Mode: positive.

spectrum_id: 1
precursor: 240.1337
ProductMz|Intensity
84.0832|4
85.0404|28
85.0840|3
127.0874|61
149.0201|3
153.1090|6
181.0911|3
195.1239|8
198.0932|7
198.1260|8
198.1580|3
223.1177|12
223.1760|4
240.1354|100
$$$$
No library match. Candidate ion formulas, none certain: C11H18N3O3+ (39% of fragment height). By mass alone: 127.0874 C6H11N2O+, 85.0404 C3H5N2O+. Retention time: 4.4 min.

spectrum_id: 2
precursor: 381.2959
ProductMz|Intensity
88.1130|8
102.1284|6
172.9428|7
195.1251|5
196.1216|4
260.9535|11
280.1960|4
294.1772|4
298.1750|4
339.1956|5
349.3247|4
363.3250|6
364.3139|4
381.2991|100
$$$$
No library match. No confident formula. By mass alone: 102.1284 C6H16N+, 88.1130 C5H14N+. Retention time: 4.5 min.

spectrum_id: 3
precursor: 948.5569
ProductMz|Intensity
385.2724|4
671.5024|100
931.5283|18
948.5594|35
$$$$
Tentative composition C51H83NO13P+. (p = 0.59). Retention time: 4.6 min.
Fragment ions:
931.5283: C51H80O13P+ (loss of NH3)
948.5594: C51H83NO13P+ precursor

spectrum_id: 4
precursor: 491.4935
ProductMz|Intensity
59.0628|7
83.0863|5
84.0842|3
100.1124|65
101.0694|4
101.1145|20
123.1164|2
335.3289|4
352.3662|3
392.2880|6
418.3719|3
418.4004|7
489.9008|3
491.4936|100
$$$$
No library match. No confident formula. By mass alone: 100.1124 C6H14N+, 83.0863 C6H11+. Retention time: 5.2 min.

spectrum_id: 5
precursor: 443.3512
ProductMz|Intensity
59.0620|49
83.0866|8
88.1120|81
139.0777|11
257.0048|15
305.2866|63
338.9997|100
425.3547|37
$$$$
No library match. No confident formula. By mass alone: 88.1120 C5H14N+, 83.0866 C6H11+. Retention time: 5.2 min.

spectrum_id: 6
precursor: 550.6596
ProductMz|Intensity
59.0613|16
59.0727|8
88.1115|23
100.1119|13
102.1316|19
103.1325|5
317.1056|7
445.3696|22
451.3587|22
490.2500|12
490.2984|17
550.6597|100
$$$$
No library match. No confident formula. By mass alone: 100.1119 C6H14N+, 88.1115 C5H14N+, 59.0613 C2H7N2+. Retention time: 5.4 min.

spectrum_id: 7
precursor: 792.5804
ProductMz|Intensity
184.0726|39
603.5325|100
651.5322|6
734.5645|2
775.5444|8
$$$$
Tentative composition C42H83NO10P+. Class: Glycerophospholipids. (p = 0.75). Retention time: 5.8 min.
Fragment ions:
184.0726: C5H15NO4P+
603.5325: C39H71O4+
651.5322: C36H76O7P+
775.5444: C42H80O10P+ (loss of NH3)

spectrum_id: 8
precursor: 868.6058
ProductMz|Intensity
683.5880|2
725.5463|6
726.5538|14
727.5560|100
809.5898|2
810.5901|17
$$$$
Tentative composition C48H87NO10P+. Class: Glycerophospholipids. (p = 0.59). Retention time: 6.5 min.
Fragment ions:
725.5463: C42H78O7P+
727.5560: C45H75O7+

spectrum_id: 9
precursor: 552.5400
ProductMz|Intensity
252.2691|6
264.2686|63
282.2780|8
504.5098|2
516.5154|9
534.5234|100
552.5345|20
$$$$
Likely the lipid Cer 35:1;O2 (C35H69NO3, [M+H]+). (p = 0.76). Retention time: 6.9 min.
Fragment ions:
252.2691: C17H34N+
264.2686: C18H34N+
282.2780: C18H36NO+
516.5154: C35H66NO+ (loss of 2 H2O)
534.5234: C35H68NO2+ (loss of H2O)
552.5345: C35H70NO3+ precursor

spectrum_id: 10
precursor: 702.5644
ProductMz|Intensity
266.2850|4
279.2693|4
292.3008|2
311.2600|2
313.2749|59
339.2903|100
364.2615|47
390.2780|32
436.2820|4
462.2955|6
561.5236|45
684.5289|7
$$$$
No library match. Candidate ion formulas, none certain: C43H76NO6+ (89% of fragment height). Top candidate: [M+NH4]+ of C43H72O6. Assuming C43H76NO6+: fragments: 561.5236 C37H69O3+, 339.2903 C21H39O3+, 313.2749 C19H37O3+, 279.2693 C19H35O+, 266.2850 C18H36N+. Retention time: 7.1 min.

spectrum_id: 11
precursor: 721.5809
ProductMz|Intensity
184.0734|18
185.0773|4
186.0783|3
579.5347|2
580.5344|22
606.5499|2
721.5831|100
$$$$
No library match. Candidate ion formulas, none certain: C39H82N2O7P+ (100% of fragment height). Retention time: 7.1 min.

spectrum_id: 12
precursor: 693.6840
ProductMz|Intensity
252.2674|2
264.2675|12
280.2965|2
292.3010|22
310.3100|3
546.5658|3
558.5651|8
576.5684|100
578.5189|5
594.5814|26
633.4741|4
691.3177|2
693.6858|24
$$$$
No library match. Candidate ion formulas, none certain: C44H89N2O3+ (65% of fragment height). Top candidate: [M+H]+ of C44H88N2O3. Assuming C44H89N2O3+: fragment formulas: 594.5814 C38H76NO3+, 576.5684 C38H74NO2+, 292.3010 C20H38N+, 264.2675 C18H34N+. Retention time: 7.9 min.

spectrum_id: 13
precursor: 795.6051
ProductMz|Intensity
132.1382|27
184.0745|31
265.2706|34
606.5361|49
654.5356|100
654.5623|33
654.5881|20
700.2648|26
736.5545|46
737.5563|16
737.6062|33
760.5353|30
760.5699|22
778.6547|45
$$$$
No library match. No confident formula. Precursor loses H2O + NH3 to 760.5699, C2H8NO4P to 654.5881. By mass alone: 132.1382 C7H18NO+. Retention time: 8.1 min.

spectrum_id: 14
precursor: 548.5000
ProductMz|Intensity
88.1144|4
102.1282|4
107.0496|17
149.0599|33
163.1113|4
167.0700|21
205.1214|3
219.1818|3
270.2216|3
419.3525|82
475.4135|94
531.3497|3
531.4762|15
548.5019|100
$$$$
Likely Irganox 1076, CCCCCCCCCCCCCCCCCCOC(=O)CCc1cc(C(C)(C)C)c(O)c(C(C)(C)C)c1 or a close isomer (C35H62O3, [M+NH4]+). Class: Fatty Acyls. (p = 0.87). Retention time: 9.0 min.
Ranked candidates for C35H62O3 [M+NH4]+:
0.38 Irganox 1076, CCCCCCCCCCCCCCCCCCOC(=O)CCc1cc(C(C)(C)C)c(O)c(C(C)(C)C)c1
0.03 octadecyl 3-(2,3-ditert-butyl-4-hydroxyphenyl)propanoate, CCCCCCCCCCCCCCCCCCOC(=O)CCc1ccc(O)c(C(C)(C)C)c1C(C)(C)C
0.59 not listed
Fragment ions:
107.0496: C7H7O+
149.0599: C9H9O2+
167.0700: C9H11O3+
419.3525: C27H47O3+
475.4135: C31H55O3+ (loss of C4H11N)
531.4762: C35H63O3+ (loss of NH3)
548.5019: C35H66NO3+ precursor

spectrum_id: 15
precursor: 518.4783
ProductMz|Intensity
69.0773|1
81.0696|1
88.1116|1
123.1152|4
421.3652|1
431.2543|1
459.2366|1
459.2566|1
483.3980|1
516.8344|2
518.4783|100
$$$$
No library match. No confident formula. By mass alone: 88.1116 C5H14N+, 81.0696 C6H9+. Retention time: 9.3 min.

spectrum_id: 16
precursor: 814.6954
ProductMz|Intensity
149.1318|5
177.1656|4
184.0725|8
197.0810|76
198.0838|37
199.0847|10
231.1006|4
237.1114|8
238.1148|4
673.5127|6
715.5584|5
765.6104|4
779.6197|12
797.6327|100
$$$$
Tentative composition C51H92NO6+. A better scan would help confirm this. Retention time: 9.4 min.

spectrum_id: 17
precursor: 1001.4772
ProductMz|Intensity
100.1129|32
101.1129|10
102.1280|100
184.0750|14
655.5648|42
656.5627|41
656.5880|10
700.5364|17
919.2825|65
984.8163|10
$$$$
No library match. No confident formula. By mass alone: 102.1280 C6H16N+, 100.1129 C6H14N+. Retention time: 10.5 min.

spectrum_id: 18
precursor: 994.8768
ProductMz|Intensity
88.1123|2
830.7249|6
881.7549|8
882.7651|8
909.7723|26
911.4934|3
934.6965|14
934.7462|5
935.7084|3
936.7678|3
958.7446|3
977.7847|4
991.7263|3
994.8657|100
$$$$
Tentative composition C64H116NO6+. Class: Glycerolipids. (p = 0.80). Retention time: 10.6 min.
Fragment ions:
830.7249: C52H96NO6+
881.7549: C57H101O6+
882.7651: C57H102O6+•
909.7723: C58H103NO6+•

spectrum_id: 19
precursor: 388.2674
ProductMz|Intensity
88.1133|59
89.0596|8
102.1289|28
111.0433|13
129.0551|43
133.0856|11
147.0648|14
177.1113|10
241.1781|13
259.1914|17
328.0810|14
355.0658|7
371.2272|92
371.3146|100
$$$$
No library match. No confident formula. By mass alone: 102.1289 C6H16N+, 89.0596 C4H9O2+, 88.1133 C5H14N+. Retention time: 13.0 min.

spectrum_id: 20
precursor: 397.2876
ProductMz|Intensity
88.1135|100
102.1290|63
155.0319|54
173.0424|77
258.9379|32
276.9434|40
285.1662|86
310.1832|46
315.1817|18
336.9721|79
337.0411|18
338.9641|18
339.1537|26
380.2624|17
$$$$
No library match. No confident formula. Precursor loses NH3 to 380.2624. By mass alone: 102.1290 C6H16N+. Retention time: 13.1 min.

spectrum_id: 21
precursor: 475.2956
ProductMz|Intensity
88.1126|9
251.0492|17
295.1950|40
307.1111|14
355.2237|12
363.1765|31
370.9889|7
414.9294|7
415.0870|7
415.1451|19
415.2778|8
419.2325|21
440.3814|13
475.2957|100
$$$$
Tentative composition C28H44O4P+. This spectrum alone may not be enough to confirm it. Retention time: 13.4 min.

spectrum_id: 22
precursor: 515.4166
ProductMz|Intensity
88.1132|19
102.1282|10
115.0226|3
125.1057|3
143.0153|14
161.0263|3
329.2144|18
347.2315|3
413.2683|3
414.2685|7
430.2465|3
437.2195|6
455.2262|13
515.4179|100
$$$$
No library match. No confident formula. By mass alone: 102.1282 C6H16N+, 88.1132 C5H14N+. Retention time: 13.4 min.

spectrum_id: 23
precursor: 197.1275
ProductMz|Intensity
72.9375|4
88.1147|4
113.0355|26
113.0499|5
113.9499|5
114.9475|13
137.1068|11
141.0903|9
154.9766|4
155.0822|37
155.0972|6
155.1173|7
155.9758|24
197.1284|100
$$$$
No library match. No confident formula. Precursor loses C2H2O to 155.1173, C2H4O2 to 137.1068. Retention time: 14.3 min.

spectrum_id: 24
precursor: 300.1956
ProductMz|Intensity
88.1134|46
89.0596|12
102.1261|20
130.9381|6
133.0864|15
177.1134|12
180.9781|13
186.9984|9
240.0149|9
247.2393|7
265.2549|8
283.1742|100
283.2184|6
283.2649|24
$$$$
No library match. No confident formula. By mass alone: 89.0596 C4H9O2+, 88.1134 C5H14N+. Retention time: 14.5 min.

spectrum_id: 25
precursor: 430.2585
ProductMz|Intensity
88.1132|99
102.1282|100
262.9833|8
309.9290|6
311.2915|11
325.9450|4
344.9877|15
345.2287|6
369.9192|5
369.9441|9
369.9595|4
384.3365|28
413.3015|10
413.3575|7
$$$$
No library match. Candidate ion formulas, none certain: C25H36NO5+ (37% of fragment height). By mass alone: 102.1282 C6H16N+, 88.1132 C5H14N+. Retention time: 16.6 min.

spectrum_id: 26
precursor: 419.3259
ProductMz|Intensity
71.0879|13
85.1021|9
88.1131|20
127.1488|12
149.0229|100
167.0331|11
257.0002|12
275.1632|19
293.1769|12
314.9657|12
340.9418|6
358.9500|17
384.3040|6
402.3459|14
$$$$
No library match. No confident formula. By mass alone: 127.1488 C9H19+, 88.1131 C5H14N+, 85.1021 C6H13+. Retention time: 16.9 min.

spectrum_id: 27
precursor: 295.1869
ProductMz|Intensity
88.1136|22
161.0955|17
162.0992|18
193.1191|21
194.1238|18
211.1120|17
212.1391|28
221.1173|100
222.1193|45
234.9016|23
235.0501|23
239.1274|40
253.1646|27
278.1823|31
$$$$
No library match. No confident formula. Retention time: 17.1 min.

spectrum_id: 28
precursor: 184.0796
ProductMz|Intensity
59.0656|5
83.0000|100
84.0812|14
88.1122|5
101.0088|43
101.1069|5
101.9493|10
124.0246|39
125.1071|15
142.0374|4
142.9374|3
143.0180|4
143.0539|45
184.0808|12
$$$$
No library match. No confident formula. By mass alone: 84.0812 C5H10N+. Retention time: 18.0 min.

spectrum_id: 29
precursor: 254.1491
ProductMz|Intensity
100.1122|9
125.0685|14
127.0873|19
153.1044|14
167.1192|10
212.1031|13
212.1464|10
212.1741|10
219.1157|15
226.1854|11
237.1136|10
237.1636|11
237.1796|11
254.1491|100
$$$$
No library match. No confident formula. Precursor loses C3H6 to 212.1031. By mass alone: 127.0873 C6H11N2O+, 100.1122 C6H14N+. Retention time: 18.2 min.

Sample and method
Species: Mus musculus
Run details: enos background: +/+; health: control; material: retina; genotype: db/m
Dataset: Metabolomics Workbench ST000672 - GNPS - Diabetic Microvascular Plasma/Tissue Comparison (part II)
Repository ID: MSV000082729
